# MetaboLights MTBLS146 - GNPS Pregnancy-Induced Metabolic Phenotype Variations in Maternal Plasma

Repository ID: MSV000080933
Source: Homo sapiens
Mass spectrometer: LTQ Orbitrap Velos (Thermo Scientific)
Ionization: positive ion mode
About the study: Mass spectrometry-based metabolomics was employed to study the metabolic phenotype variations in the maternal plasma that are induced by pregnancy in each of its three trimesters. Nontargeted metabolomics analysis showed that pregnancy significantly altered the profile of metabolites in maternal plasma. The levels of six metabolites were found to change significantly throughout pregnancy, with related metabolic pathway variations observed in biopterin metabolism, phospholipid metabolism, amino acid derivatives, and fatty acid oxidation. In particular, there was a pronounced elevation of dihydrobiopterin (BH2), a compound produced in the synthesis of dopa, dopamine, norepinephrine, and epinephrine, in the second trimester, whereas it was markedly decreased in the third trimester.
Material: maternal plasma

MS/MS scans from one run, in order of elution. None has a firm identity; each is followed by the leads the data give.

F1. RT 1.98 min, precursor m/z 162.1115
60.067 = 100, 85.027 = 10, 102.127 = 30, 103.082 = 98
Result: Tentative composition C7H16NO3+. A better scan would help confirm this. Much of the strong signal is not assigned to this ion.

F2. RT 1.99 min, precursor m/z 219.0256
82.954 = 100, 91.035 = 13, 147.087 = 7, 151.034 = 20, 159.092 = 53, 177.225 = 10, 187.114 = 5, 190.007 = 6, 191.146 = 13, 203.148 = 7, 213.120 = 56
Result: Likely inorganic or metal-containing ion. A better scan would help confirm this. Estimated probability 0.77.

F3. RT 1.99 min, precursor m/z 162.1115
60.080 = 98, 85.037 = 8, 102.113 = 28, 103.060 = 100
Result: Tentative composition C7H16NO3+. A better scan would help confirm this.

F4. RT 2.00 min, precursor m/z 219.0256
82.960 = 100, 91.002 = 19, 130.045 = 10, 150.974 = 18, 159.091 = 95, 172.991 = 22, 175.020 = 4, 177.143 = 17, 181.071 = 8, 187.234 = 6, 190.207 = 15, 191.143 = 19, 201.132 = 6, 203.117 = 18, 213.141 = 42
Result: Likely inorganic or metal-containing ion. A better scan would help confirm this. Estimated probability 0.78.

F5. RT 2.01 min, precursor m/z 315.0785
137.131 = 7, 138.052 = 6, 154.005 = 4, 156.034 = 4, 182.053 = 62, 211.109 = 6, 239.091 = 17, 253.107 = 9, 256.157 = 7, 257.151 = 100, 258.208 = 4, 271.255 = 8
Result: The ion is C10H16N2NaO8+. A better scan would help confirm this. Much of the strong signal is not assigned to this ion.

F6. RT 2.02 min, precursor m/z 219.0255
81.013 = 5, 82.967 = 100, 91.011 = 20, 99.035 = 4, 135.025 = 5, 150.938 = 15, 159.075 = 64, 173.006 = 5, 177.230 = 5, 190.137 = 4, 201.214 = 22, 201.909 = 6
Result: Likely inorganic or metal-containing ion. A better scan would help confirm this. Estimated probability 0.76.

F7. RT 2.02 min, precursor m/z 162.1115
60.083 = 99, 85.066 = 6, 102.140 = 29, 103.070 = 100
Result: Tentative composition C7H16NO3+. A better scan would help confirm this. Much of the strong signal is not assigned to this ion.

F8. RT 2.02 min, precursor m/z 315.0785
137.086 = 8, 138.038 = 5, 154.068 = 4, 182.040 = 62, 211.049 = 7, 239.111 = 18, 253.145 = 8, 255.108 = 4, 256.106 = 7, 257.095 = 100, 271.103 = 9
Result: Tentative composition C10H16N2NaO8+. A better scan would help confirm this. Much of the strong signal is not assigned to this ion.
